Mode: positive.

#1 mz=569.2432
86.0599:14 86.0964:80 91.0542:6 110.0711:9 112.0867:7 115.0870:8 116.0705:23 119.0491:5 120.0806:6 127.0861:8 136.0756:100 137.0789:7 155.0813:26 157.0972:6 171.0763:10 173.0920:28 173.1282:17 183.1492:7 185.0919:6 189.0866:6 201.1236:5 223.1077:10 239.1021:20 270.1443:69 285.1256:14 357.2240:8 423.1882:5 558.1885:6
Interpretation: Small ions: 173.1282 C8H17N2O2+, 173.0920 C7H13N2O3+, 171.0763 C7H11N2O3+, 157.0972 C7H13N2O2+, 155.0813 C7H11N2O2+, 136.0756 C8H10NO+, 120.0806 C8H10N+, 116.0705 C5H10NO2+, 115.0870 C5H11N2O+, 112.0867 C5H10N3+, 110.0711 C5H8N3+, 91.0542 C7H7+, 86.0964 C5H12N+, 86.0599 C4H8NO+. No confident formula. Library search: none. RT = 2.1 min

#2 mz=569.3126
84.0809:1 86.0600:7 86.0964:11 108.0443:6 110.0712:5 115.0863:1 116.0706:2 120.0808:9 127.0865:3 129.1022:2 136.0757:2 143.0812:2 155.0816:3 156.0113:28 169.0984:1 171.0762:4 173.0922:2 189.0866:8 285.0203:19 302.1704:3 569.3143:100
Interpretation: Small ions: 173.0922 C7H13N2O3+, 171.0762 C7H11N2O3+, 155.0816 C7H11N2O2+, 143.0812 C6H11N2O2+, 136.0757 C8H10NO+, 129.1022 C6H13N2O+, 127.0865 C6H11N2O+, 120.0808 C8H10N+, 116.0706 C5H10NO2+, 110.0712 C5H8N3+, 108.0443 C6H6NO+, 86.0964 C5H12N+, 86.0600 C4H8NO+. No confident formula. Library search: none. RT = 2.3 min

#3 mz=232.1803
94.0654:3[C6H8N+] 95.0603:16[C5H7N2+] 95.0855:1[C7H11+] 105.0702:1[C8H9+] 113.0599:3 119.0859:1[C9H11+] 123.0803:6 137.0962:1 137.1328:1[C10H17+] 138.1276:5[C9H16N+] 141.0909:1 147.0444:2 150.1276:8[C10H16N+] 151.0751:11 155.1070:1 161.0966:1 161.1329:4[C12H17+] 162.1034:3[C9H12N3+] 163.1124:4 169.0862:1 174.1283:1[C12H16N+] 179.1436:4 187.0976:1 188.1442:4[C13H18N+] 197.1171:6 205.1703:1[C13H21N2+] 215.1282:3 232.1817:100[C14H22N3+ (precursor)]
Interpretation: Tentative composition C14H22N3+. RT = 3.2 min

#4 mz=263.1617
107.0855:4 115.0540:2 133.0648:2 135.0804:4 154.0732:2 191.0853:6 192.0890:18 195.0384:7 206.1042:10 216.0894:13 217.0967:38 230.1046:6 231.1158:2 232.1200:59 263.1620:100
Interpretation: Ion formula C14H24NaO3+; adduct and structure open. This ion alone may not settle the call. Much of the strong signal is not assigned to this ion. RT = 3.3 min

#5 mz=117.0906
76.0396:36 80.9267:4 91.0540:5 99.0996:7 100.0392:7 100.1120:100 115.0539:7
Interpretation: No confident formula. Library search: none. RT = 3.5 min

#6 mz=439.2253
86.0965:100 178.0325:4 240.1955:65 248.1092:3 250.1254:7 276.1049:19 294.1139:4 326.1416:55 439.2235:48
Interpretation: Candidate ion formulas, none certain: C22H35N2O5S+, score 0.74. If right, neutral C22H34N2O5S, [M+H]+. Assuming C22H35N2O5S+: peaks explained: 326.1416 C16H24NO4S+, 276.1049 C15H18NO2S+, 250.1254 C14H20NOS+, 240.1955 C14H26NO2+, 86.0965 C5H12N+. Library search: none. RT = 4.2 min

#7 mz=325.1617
81.0699:4[C6H9+] 89.0596:13[C4H9O2+] 90.0633:4 90.9763:2 93.0700:2[C7H9+] 95.0856:2[C7H11+] 96.1123:1 99.0421:2[C3H8NaO2+] 109.1012:3[C8H13+] 120.9865:3 121.1014:2[C9H13+] 123.1165:2[C9H15+] 133.0848:2[C6H13O3+] 167.1074:2[C10H15O2+] 177.1127:2[C8H17O4+] 209.1172:4[C12H17O3+] 265.2156:2 308.2512:9 325.1628:100[C15H26NaO6+ (precursor)]
Interpretation: Tentative composition C15H26NaO6+. RT = 4.4 min

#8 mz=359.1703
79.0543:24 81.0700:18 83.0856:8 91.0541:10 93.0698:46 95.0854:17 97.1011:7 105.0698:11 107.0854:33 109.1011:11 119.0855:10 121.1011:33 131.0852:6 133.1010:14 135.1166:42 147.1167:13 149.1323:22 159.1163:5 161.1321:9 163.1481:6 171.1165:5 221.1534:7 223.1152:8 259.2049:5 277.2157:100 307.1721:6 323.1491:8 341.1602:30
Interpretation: Precursor loses H2O to 341.1602. Small ions: 163.1481 C12H19+, 161.1321 C12H17+, 159.1163 C12H15+, 149.1323 C11H17+, 147.1167 C11H15+, 135.1166 C10H15+, 133.1010 C10H13+, 131.0852 C10H11+, 121.1011 C9H13+, 119.0855 C9H11+, 109.1011 C8H13+, 107.0854 C8H11+, 105.0698 C8H9+, 97.1011 C7H13+, 95.0854 C7H11+, 93.0698 C7H9+, 91.0541 C7H7+, 83.0856 C6H11+, 81.0700 C6H9+, 79.0543 C6H7+. No confident formula. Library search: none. RT = 5.0 min

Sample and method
Source: Homo sapiens
Instrument: Q Exactive
Preparation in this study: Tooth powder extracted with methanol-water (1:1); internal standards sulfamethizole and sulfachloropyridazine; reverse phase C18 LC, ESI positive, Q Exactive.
Run details: method: C18 reverse phase, ESI positive, Q Exactive; extract: methanol-water (1:1); clinical group: no disease reported; material: tooth powder
Dataset: phase2 1000 teeth
